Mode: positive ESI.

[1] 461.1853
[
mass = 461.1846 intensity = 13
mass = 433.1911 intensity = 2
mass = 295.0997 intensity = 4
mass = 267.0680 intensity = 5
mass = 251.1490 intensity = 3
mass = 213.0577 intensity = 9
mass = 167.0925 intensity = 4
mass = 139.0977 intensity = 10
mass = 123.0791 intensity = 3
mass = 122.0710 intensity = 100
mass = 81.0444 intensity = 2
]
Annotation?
Formula candidates: C22H29N4O5S+ 0.60. Top candidate: [M+H]+ of C22H28N4O5S. Under C22H29N4O5S+: peaks explained: 267.0680 C13H15O4S+, 213.0577 C10H13O3S+, 167.0925 C7H11N4O+, 139.0977 C6H11N4+, 122.0710 C6H8N3+. RT 7.3 min.

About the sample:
Mass spectrometer: LTQ Orbitrap Elite
Run details: run type: blank
Dataset: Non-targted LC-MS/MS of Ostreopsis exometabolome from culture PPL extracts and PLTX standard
